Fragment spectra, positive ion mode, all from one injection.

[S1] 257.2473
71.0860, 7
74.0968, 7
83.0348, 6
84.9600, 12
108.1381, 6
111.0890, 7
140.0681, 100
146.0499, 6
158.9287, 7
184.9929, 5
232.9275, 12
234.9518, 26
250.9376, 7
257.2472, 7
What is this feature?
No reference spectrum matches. Formula: undetermined. Small ions: 71.0860 C5H11+. Observed at 3 s.

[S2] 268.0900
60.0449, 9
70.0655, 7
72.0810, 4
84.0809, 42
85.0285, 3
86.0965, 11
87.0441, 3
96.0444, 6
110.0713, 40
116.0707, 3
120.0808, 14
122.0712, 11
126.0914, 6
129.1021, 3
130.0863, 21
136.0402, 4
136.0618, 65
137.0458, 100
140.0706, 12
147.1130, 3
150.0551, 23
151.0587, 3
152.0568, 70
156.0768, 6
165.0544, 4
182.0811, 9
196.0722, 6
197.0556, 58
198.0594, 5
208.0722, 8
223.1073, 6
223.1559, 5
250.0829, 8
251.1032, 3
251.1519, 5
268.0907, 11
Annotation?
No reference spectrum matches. Tentative formulas, best first: C9H15N3NaO5+ (score 0.11, explains 97%). Small ions: 86.0965 C5H12N+, 84.0809 C5H10N+, 70.0655 C4H8N+, 60.0449 C2H6NO+. Observed at 23 s.

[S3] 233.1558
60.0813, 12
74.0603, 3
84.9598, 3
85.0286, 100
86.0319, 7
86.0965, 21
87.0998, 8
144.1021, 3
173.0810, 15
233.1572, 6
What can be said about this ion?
Composition C11H22NO4+; not identified further. Class: Fatty Acyls. What was isolated is the M+1 isotope of that ion. Confidence 0.91. Observed at 47 s.

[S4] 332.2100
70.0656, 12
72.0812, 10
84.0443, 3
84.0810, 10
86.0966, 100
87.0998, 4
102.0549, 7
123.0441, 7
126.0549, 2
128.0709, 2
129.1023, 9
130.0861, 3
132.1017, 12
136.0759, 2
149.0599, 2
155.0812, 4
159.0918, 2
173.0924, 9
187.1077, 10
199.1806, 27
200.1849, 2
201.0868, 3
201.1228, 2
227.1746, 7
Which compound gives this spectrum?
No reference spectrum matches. Formula: undetermined. Small ions: 102.0549 C4H8NO2+, 86.0966 C5H12N+, 84.0810 C5H10N+, 72.0812 C4H10N+, 70.0656 C4H8N+. Observed at 66 s.

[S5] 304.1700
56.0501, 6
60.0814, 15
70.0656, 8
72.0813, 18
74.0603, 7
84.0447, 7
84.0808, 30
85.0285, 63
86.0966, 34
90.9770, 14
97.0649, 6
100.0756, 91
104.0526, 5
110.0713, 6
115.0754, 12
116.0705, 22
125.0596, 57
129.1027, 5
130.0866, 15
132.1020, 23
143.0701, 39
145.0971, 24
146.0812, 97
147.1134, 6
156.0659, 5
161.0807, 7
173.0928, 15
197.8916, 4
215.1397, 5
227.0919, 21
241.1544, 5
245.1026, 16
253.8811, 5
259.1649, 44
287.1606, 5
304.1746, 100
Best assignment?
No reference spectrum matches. Formula: undetermined. Small ions: 146.0812 C6H12NO3+, 145.0971 C6H13N2O2+, 129.1027 C6H13N2O+, 116.0705 C5H10NO2+, 86.0966 C5H12N+, 85.0285 C4H5O2+, 84.0808 C5H10N+, 84.0447 C4H6NO+, 74.0603 C3H8NO+, 72.0813 C4H10N+, 70.0656 C4H8N+, 60.0814 C3H10N+, 56.0501 C3H6N+. Observed at 73 s.

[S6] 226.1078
67.0545, 16 <C5H7+>
70.0654, 21 <C4H8N+>
71.0495, 17 <C4H7O+>
72.0810, 25 <C4H10N+>
79.0543, 9 <C6H7+>
83.0493, 22 <C5H7O+>
84.0809, 26 <C5H10N+>
85.0649, 63 <C5H9O+>
86.0965, 44 <C5H12N+>
90.9767, 21
93.0698, 16 <C7H9+>
105.0698, 19 <C8H9+>
107.0490, 9 <C7H7O+>
119.0856, 33 <C9H11+>
121.1008, 19
122.0963, 17 <C8H12N+>
126.0550, 30 <C6H8NO2+>
129.0696, 16 <C10H9+>
131.0853, 33 <C10H11+>
143.0855, 15
145.1008, 22
147.0805, 42 <C10H11O+>
149.0960, 33 <C10H13O+>
161.0961, 22
163.0754, 20 <C10H11O2+>
163.1115, 25
165.0909, 8 <C10H13O2+>
167.1065, 21 <C10H15O2+>
180.1010, 38 <C10H14NO2+>
184.9693, 22
189.0910, 16
191.1071, 45
208.9435, 9
209.1165, 42
210.0760, 45 <C10H12NO4+>
226.1074, 100 <precursor>
Identity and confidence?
C11H16NO4+; most likely C11H15NO4 as [M+H]+. No structure assigned. Confidence 0.76. Observed at 88 s.

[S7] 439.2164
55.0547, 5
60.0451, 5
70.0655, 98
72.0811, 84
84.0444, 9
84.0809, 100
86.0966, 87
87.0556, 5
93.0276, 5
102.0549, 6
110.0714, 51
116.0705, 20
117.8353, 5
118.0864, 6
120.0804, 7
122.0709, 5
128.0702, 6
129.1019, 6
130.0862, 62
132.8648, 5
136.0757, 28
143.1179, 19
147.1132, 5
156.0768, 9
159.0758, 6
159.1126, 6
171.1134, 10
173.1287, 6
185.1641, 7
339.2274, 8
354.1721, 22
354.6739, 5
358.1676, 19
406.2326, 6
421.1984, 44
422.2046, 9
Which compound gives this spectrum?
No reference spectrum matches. Formula: undetermined. Small ions: 120.0804 C8H10N+, 118.0864 C5H12NO2+, 116.0705 C5H10NO2+, 102.0549 C4H8NO2+, 86.0966 C5H12N+, 84.0809 C5H10N+, 84.0444 C4H6NO+, 72.0811 C4H10N+, 70.0655 C4H8N+, 55.0547 C4H7+. Observed at 94 s.

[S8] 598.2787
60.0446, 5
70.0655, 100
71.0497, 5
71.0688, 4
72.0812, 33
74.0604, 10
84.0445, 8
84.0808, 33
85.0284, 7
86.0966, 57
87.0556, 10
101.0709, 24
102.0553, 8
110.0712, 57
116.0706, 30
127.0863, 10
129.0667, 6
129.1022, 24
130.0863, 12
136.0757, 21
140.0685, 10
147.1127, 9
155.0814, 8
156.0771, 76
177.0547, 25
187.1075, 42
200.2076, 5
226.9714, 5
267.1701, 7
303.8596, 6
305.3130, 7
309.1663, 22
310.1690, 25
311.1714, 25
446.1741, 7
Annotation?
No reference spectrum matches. Formula: undetermined. Small ions: 147.1127 C6H15N2O2+, 116.0706 C5H10NO2+, 102.0553 C4H8NO2+, 101.0709 C4H9N2O+, 87.0556 C3H7N2O+, 86.0966 C5H12N+, 85.0284 C4H5O2+, 84.0808 C5H10N+, 84.0445 C4H6NO+, 74.0604 C3H8NO+, 72.0812 C4H10N+, 71.0497 C4H7O+, 70.0655 C4H8N+, 60.0446 C2H6NO+. Observed at 120 s.

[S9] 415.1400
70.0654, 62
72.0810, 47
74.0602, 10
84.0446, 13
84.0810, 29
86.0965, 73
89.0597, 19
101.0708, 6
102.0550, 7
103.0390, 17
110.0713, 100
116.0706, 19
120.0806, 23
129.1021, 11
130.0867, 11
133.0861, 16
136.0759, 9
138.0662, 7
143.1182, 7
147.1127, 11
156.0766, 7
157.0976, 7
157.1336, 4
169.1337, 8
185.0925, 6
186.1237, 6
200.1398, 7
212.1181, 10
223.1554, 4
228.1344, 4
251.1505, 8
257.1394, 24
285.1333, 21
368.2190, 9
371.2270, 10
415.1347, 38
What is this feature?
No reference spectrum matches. Formula: undetermined. Small ions: 147.1127 C6H15N2O2+, 120.0806 C8H10N+, 116.0706 C5H10NO2+, 103.0390 C4H7O3+, 102.0550 C4H8NO2+, 101.0708 C4H9N2O+, 89.0597 C4H9O2+, 86.0965 C5H12N+, 84.0810 C5H10N+, 84.0446 C4H6NO+, 74.0602 C3H8NO+, 72.0810 C4H10N+, 70.0654 C4H8N+. Observed at 122 s.

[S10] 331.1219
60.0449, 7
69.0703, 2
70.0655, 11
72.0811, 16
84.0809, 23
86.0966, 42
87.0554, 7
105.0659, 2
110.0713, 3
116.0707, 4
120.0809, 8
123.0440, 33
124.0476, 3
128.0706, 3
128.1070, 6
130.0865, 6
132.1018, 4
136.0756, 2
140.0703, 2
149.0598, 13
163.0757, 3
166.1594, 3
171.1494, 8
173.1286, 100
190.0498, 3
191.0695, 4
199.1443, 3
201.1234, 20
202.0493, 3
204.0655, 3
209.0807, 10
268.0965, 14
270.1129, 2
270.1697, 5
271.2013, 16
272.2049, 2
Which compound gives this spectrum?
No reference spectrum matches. Tentative formulas, best first: C17H20N2O3P+ (score 0.10, explains 88%). Small ions: 120.0809 C8H10N+, 87.0554 C3H7N2O+, 86.0966 C5H12N+, 84.0809 C5H10N+, 72.0811 C4H10N+, 70.0655 C4H8N+, 60.0449 C2H6NO+. Observed at 130 s.

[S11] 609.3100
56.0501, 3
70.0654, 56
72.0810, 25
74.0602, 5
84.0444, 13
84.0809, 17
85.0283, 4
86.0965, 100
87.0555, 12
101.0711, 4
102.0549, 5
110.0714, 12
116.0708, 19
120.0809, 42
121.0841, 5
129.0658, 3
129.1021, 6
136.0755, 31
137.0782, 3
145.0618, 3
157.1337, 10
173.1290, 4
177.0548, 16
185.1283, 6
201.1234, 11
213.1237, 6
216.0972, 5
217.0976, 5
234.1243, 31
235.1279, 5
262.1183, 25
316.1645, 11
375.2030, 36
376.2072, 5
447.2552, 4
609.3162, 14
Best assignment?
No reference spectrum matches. Formula: undetermined. Small ions: 120.0809 C8H10N+, 116.0708 C5H10NO2+, 102.0549 C4H8NO2+, 87.0555 C3H7N2O+, 86.0965 C5H12N+, 84.0809 C5H10N+, 84.0444 C4H6NO+, 74.0602 C3H8NO+, 72.0810 C4H10N+, 70.0654 C4H8N+. Observed at 135 s.

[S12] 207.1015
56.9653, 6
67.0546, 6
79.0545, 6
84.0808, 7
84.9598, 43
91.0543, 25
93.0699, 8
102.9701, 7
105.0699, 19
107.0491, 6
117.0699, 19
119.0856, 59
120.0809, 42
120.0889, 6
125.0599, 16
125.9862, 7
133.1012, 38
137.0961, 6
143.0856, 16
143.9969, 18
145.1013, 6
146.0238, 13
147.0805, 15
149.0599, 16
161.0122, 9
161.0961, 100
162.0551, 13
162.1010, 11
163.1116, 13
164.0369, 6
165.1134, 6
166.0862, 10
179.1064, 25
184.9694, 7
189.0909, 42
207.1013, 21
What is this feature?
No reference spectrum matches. Formula: undetermined. Precursor loses H2O to 189.0909, CO to 179.1064, CH2O2 to 161.0961, C2H2O3 to 133.1012. Small ions: 145.1013 C11H13+, 143.0856 C11H11+, 133.1012 C10H13+, 119.0856 C9H11+, 117.0699 C9H9+, 105.0699 C8H9+, 93.0699 C7H9+, 91.0543 C7H7+, 84.0808 C5H10N+, 79.0545 C6H7+, 67.0546 C5H7+. Observed at 139 s.

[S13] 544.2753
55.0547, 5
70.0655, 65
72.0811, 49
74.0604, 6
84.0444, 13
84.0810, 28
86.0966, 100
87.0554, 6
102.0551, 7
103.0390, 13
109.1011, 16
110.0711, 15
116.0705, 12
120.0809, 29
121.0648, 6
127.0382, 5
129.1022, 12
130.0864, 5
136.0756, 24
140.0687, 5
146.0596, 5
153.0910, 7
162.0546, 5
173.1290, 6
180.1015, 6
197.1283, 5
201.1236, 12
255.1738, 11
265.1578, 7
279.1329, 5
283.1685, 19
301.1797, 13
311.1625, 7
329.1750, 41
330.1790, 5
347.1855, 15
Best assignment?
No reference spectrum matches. Formula: undetermined. Small ions: 120.0809 C8H10N+, 116.0705 C5H10NO2+, 109.1011 C8H13+, 103.0390 C4H7O3+, 102.0551 C4H8NO2+, 87.0554 C3H7N2O+, 86.0966 C5H12N+, 84.0810 C5H10N+, 84.0444 C4H6NO+, 74.0604 C3H8NO+, 72.0811 C4H10N+, 70.0655 C4H8N+, 55.0547 C4H7+. Observed at 163 s.

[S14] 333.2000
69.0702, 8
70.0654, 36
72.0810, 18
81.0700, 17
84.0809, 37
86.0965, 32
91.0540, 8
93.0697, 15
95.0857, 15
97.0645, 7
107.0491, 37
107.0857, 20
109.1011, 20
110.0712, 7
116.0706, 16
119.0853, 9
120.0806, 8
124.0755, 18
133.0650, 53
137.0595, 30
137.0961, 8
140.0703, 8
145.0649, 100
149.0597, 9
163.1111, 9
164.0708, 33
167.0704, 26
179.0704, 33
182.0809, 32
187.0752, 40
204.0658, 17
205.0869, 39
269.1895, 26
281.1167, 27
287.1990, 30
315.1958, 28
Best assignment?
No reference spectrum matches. Formula: undetermined. Small ions: 120.0806 C8H10N+, 119.0853 C9H11+, 116.0706 C5H10NO2+, 109.1011 C8H13+, 107.0857 C8H11+, 95.0857 C7H11+, 93.0697 C7H9+, 91.0540 C7H7+, 86.0965 C5H12N+, 84.0809 C5H10N+, 81.0700 C6H9+, 72.0810 C4H10N+, 70.0654 C4H8N+, 69.0702 C5H9+. Observed at 163 s.

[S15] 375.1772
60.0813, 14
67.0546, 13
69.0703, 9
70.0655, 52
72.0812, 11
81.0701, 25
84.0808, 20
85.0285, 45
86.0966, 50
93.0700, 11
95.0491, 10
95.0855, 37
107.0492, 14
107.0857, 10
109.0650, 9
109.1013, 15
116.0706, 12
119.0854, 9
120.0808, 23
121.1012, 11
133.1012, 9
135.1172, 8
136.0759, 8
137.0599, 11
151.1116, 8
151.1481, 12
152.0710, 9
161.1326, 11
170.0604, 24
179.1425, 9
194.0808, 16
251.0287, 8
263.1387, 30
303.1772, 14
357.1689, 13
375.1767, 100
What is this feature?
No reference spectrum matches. Tentative formulas, best first: C16H27N2O8+ (score 0.43, explains 92%); C17H31N2O3S2+ (score 0.10, explains 96%). Small ions: 161.1326 C12H17+, 151.1481 C11H19+, 135.1172 C10H15+, 133.1012 C10H13+, 120.0808 C8H10N+, 119.0854 C9H11+, 116.0706 C5H10NO2+, 109.1013 C8H13+, 107.0857 C8H11+, 95.0855 C7H11+, 93.0700 C7H9+, 86.0966 C5H12N+, 85.0285 C4H5O2+, 84.0808 C5H10N+, 81.0701 C6H9+, 72.0812 C4H10N+, 70.0655 C4H8N+, 69.0703 C5H9+, 67.0546 C5H7+, 60.0813 C3H10N+. Observed at 166 s.

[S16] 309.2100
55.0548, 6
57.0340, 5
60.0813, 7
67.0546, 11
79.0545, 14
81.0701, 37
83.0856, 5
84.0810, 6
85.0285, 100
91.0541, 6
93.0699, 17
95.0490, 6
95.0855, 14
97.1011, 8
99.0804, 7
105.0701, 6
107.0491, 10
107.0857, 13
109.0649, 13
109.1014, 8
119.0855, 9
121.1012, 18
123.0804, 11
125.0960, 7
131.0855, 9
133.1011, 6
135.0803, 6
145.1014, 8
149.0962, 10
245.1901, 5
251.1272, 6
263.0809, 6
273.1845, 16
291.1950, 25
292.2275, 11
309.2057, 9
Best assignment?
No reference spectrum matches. Formula: undetermined. Small ions: 145.1014 C11H13+, 133.1011 C10H13+, 131.0855 C10H11+, 119.0855 C9H11+, 109.1014 C8H13+, 107.0857 C8H11+, 105.0701 C8H9+, 97.1011 C7H13+, 95.0855 C7H11+, 93.0699 C7H9+, 91.0541 C7H7+, 85.0285 C4H5O2+, 84.0810 C5H10N+, 83.0856 C6H11+, 81.0701 C6H9+, 79.0545 C6H7+, 67.0546 C5H7+, 60.0813 C3H10N+, 55.0548 C4H7+. Observed at 197 s.

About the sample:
Organism or sample type: Mus musculus
Instrument: Q Exactive
Preparation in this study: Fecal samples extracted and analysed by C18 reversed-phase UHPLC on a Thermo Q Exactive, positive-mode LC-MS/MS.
Latitude and longitude as deposited: 42.06 N, 87.67 W
Method: C18 RP UHPLC, Q Exactive, positive mode
Treatment: sleep disruption
Medium: regular chow diet
Time: day 4 of sleep disruption
Strain: C57BL/6N
Material: feces
Study: ONR MouseStudy
Tags: Sleep Disruption
